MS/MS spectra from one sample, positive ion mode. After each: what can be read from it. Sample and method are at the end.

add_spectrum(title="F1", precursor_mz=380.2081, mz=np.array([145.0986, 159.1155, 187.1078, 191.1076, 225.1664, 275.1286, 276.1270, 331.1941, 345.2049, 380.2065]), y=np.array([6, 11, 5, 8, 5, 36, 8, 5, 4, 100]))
Ion formula probably C20H30NO6+. This scan alone may not settle the call. tR 2.8 min.

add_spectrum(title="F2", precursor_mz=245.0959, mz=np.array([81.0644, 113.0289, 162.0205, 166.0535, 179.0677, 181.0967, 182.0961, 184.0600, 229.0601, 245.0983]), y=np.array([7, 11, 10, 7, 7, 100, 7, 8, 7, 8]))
C10H17N2O3S+; most likely C10H16N2O3S as [M+H]+. No structure assigned. This scan alone may not settle the call. tR 0.8 min.

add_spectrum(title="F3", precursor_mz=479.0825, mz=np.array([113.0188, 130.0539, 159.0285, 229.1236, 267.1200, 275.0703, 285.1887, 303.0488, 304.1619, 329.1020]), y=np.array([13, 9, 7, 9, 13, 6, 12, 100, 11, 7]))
Neutral losses: C6H8O6 to 303.0488. Tentatively Quercetin-3-O-glucuronide, O=C(O)C1OC(Oc2c(-c3ccc(O)c(O)c3)oc3cc(O)cc(O)c3c2=O)C(O)C(O)C1O or a related isomer (C21H18O13, [M+H]+). tR 2.6 min.
Possible structures for C21H18O13 [M+H]+ (probability): Quercetin-3-O-glucuronide, O=C(O)C1OC(Oc2c(-c3ccc(O)c(O)c3)oc3cc(O)cc(O)c3c2=O)C(O)C(O)C1O 0.41; quercetin-3'-glucuronide, O=C(O)C1OC(Oc2cc(-c3oc4cc(O)cc(O)c4c(=O)c3O)ccc2O)C(O)C(O)C1O 0.11; Quercetin-4'-glucuronide, O=C(O)C1OC(Oc2ccc(-c3oc4cc(O)cc(O)c4c(=O)c3O)cc2O)C(O)C(O)C1O 0.05; not listed 0.43

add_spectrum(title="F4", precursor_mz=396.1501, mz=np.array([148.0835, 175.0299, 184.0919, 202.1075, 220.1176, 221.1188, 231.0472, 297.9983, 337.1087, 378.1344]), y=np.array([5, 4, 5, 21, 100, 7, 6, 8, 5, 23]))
Neutral losses: C6H8O6 to 220.1176. Ion formula probably C15H26NO11+. tR 0.8 min.

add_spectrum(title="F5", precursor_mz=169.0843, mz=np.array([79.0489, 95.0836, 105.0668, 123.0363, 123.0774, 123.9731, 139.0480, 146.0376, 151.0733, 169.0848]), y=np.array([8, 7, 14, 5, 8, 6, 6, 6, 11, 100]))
Neutral losses: H2O to 151.0733, CH2O2 to 123.0774, CH2O2 + H2O to 105.0668, C2H2O3 to 95.0836. Ion formula probably C9H13O3+. Another ion of the same compound would help confirm this. tR 2.1 min.

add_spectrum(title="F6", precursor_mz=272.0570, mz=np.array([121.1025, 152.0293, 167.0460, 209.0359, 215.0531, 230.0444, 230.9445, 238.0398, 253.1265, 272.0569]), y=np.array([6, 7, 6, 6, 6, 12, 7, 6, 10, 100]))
Neutral losses: C2H2O to 230.0444. Composition C9H15NNaO5S+; not identified further. Another ion of the same compound would help confirm this. tR 1.9 min.

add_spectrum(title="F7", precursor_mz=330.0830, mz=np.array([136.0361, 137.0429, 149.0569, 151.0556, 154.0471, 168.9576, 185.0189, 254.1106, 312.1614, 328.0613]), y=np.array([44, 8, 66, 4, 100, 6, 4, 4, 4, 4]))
Formula: undetermined. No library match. tR 0.7 min.

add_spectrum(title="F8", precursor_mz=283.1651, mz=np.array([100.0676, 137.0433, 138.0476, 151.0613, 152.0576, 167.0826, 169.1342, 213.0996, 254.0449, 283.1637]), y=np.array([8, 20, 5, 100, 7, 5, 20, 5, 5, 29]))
Fragments with one fitting formula: 169.1342 C9H17N2O+. Ranked ion formulas (unconfirmed): C14H23N2O4+, score 0.20. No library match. tR 0.7 min.

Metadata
Organism: Homo sapiens
Acquired on: maXis
Material: urine
Clinical group: healthy
Dataset: DrugMetabolism
Keywords: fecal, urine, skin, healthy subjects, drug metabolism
